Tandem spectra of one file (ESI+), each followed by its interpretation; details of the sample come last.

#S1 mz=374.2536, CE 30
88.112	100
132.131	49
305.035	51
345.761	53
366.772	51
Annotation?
Ion formula probably C19H36NO6+. A better scan would help confirm this. Some main peaks are unassigned, so the spectrum may be mixed. The spectrum may be mixed. Observed at 11.0 min.

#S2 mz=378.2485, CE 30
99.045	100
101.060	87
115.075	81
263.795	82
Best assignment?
Ion formula probably C18H36NO7+. A better scan would help confirm this. The spectrum may be mixed. Observed at 11.0 min.
Peak assignments: 115.075 = C6H11O2+ | 101.060 = C5H9O2+ | 99.045 = C5H7O2+

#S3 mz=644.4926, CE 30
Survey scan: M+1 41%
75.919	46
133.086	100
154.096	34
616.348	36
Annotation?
Ion formula probably C32H70NO11+. A better scan would help confirm this. Some main peaks are unassigned, so the spectrum may be mixed. Observed at 11.0 min.

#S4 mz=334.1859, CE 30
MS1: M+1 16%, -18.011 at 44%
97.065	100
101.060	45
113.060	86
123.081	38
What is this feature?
Ion formula probably C15H28NO7+. Observed at 11.0 min.
Peak assignments: 123.081 = C8H11O+ | 113.060 = C6H9O2+ | 101.060 = C5H9O2+ | 97.065 = C6H9O+

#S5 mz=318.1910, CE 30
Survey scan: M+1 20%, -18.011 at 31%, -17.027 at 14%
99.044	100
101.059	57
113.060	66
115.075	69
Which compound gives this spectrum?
Ion formula probably C15H28NO6+. Observed at 11.0 min.
Peak assignments: 115.075 = C6H11O2+ | 113.060 = C6H9O2+ | 101.059 = C5H9O2+ | 99.044 = C5H7O2+

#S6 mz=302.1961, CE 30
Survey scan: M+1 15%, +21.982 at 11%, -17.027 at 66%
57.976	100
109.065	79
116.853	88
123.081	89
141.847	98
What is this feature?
Ion formula probably C15H28NO5+. Some main peaks are unassigned, so the spectrum may be mixed. Observed at 11.0 min.

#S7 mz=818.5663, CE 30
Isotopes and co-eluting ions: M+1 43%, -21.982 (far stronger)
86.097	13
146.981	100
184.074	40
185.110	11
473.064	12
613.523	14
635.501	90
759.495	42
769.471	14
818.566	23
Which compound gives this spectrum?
Ion formula probably C45H82NNaO8P+. Class: Glycerophospholipids. Observed at 11.0 min.
Peak assignments: 818.566 = precursor | 146.981 = C2H5NaO4P+ | 86.097 = C5H12N+

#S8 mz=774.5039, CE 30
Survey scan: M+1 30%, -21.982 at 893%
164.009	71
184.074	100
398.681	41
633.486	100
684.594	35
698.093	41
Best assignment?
The ion is C42H74NNaO8P+. Class: Glycerophospholipids. A better scan would help confirm this. Observed at 11.0 min.
Peak assignments: 164.009 = C2H8NNaO4P+

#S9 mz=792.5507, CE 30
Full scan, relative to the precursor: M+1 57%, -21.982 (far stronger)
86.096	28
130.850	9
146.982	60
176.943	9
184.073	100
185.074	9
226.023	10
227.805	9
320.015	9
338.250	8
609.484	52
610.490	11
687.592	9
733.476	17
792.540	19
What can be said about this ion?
Ion formula probably C45H79NO8P+. Observed at 11.0 min.
Peak assignments: 687.592 = C44H79O5+ | 609.484 = C33H70O7P+ | 184.073 = C5H15NO4P+ | 86.096 = C5H12N+

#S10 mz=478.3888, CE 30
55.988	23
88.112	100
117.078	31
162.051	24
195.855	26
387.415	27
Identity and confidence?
Ion formula probably C29H52NO4+. The spectrum may be mixed. Observed at 11.0 min.
Peak assignments: 88.112 = C5H14N+

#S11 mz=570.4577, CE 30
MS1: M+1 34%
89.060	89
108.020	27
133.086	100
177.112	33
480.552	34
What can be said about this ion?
Likely formula C29H60O9 ([M+NH4]+, ion C29H64NO9+). Class: Organooxygen compounds. A better scan would help confirm this. Observed at 11.0 min.
Peak assignments: 177.112 = C8H17O4+ | 133.086 = C6H13O3+ | 108.020 = C6H4O2+• | 89.060 = C4H9O2+
Possible structures for C29H60O9 [M+NH4]+ (probability): CCCCCCCCCCCCCOCCOCCOCCOCCOCCOCCOCCOCCO 0.29 | CC(C)CCCCCCCCCCOCCOCCOCCOCCOCCOCCOCCOCCO 0.04 | CCCCCCCCCCCCOCC(C)OCCOCCOCCOCCOCCOCCOCCO 0.03 | none of these 0.64

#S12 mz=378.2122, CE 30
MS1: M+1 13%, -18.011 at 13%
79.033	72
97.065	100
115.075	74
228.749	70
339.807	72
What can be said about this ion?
Ion formula probably C17H32NO8+. A better scan would help confirm this. Some main peaks are unassigned, so the spectrum may be mixed. Observed at 11.0 min.

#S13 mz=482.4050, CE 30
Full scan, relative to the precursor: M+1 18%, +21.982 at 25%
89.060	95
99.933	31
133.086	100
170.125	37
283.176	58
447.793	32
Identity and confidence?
Likely formula C25H52O7 ([M+NH4]+, ion C25H56NO7+). Class: Organooxygen compounds. Observed at 11.0 min.
Possible structures for C25H52O7 [M+NH4]+ (probability): CCCCCCCCCCCCCOCCOCCOCCOCCOCCOCCO 0.37 | CC(C)CCCCCCCCCCOCCOCCOCCOCCOCCOCCO 0.03 | none of these 0.60

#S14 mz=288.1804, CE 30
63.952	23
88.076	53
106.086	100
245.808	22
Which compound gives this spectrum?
Ion formula probably C14H26NO5+. The spectrum may be mixed. Observed at 11.0 min.
Peak assignments: 106.086 = C4H12NO2+ | 88.076 = C4H10NO+

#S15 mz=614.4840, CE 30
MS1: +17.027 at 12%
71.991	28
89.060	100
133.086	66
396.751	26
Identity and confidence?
Likely formula C31H64O10 ([M+NH4]+, ion C31H68NO10+). Observed at 11.0 min.
Peak assignments: 133.086 = C6H13O3+ | 89.060 = C4H9O2+
Possible structures for C31H64O10 [M+NH4]+ (probability): CCCCCCCCCCCCCOCCOCCOCCOCCOCCOCCOCCOCCOCCO 0.18 | none of these 0.82

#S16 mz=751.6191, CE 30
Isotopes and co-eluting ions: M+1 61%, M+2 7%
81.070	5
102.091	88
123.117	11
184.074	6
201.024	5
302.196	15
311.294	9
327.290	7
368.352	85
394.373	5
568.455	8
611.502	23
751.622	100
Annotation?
Low-mass fragments fit 123.117 C9H15+, 102.091 C5H12NO+, 81.070 C6H9+. Observed at 11.0 min.

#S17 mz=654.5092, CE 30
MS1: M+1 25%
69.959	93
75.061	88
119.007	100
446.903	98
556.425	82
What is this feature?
Ion formula probably C41H68NO5+. A better scan would help confirm this. Some main peaks are unassigned, so the spectrum may be mixed. Observed at 11.0 min.

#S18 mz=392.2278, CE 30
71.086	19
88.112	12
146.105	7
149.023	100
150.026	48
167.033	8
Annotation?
[M+NH4]+ of C18H30O8; a weak lead is CCC=CCC1C(CC(=O)O)CCC1OC1OC(CO)C(O)C(O)C1O or something close to it. This spectrum alone may not be enough to confirm it. The spectrum may be mixed. Observed at 11.0 min.
Peak assignments: 167.033 = C8H7O4+ | 149.023 = C8H5O3+ | 71.086 = C5H11+
Possible structures for C18H30O8 [M+NH4]+ (probability): CCC=CCC1C(CC(=O)O)CCC1OC1OC(CO)C(O)C(O)C1O 0.27 | CCC=CCC1CCC(OC2OC(CO)C(O)C(O)C2O)C1CC(=O)O 0.04 | none of these 0.69

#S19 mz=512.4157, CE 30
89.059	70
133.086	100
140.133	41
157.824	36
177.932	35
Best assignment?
Likely formula C26H54O8 ([M+NH4]+, ion C26H58NO8+). Observed at 11.1 min.
Peak assignments: 133.086 = C6H13O3+ | 89.059 = C4H9O2+
Possible structures for C26H54O8 [M+NH4]+ (probability): Dodecylheptaglycol, CCCCCCCCCCCCOCCOCCOCCOCCOCCOCCOCCO 0.29 | CCCCCCOCCOCCOCCOCCOCCOCCOCCOCCCCCC 0.09 | CCCCCCCOCCOCCOCCOCCOCCOCCOCCOCCCCC 0.06 | none of these 0.56

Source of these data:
Sample origin: Caenorhabditis elegans
Acquired on: Thermo Orbitrap ID-X Tribrid
Sample metadata: method: positive mode lipidomics, C18; genotype: osm-8(dr170) mutant; medium: NGM plates with OP50, 51 mM NaCl; time: day 1 adult; material: whole worms (day 1 adults); chromatography: Reversed phase; Thermo Accucore Vanquish C18+ UHPLC (100 x 2.1mm, 1.5um)
Dataset: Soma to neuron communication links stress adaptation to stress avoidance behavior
